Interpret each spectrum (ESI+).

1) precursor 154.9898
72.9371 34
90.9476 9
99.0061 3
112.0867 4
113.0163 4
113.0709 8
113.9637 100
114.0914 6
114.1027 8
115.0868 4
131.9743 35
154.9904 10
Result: Likely inorganic or metal-containing ion. Eluted at 715 s.

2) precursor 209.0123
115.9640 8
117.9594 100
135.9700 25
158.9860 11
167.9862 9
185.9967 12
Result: Likely inorganic or metal-containing ion. Eluted at 718 s.

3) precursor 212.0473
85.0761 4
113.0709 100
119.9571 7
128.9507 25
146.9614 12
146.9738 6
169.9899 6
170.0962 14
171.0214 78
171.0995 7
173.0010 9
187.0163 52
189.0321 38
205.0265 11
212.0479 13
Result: Reads as iron adduct ion (FeC7H14N3O+). Eluted at 716 s.

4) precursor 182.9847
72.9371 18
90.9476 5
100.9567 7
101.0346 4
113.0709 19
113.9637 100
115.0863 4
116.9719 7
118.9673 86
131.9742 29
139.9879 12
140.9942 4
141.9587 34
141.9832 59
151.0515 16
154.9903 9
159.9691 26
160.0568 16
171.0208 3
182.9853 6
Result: Likely inorganic or metal-containing ion. Eluted at 715 s.

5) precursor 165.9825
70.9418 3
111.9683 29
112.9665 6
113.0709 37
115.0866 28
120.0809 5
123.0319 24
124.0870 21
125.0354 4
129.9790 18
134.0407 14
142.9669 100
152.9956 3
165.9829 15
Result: Likely inorganic or metal-containing ion. A better scan would help confirm this. Eluted at 718 s.

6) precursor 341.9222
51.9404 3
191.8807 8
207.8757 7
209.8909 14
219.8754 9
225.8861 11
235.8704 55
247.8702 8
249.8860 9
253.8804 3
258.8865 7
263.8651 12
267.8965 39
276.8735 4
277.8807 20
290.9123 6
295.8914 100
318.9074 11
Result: Likely inorganic or metal-containing ion. Eluted at 717 s.

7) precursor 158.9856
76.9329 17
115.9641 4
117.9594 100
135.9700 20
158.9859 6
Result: Likely inorganic or metal-containing ion. Eluted at 719 s.

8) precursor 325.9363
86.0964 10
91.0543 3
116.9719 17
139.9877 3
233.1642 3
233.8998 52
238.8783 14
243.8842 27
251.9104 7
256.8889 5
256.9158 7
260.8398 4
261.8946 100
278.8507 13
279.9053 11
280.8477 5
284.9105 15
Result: Likely inorganic or metal-containing ion. Eluted at 719 s.

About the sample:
Sample origin: Mandrillus sphinx
MS platform: Q Exactive
Preparation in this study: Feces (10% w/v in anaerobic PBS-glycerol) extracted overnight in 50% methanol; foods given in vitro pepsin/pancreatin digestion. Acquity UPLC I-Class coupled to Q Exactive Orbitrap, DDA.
Extract: 50% methanol
Method: LC-MS/MS, Q Exactive, DDA
Material: feces
Project: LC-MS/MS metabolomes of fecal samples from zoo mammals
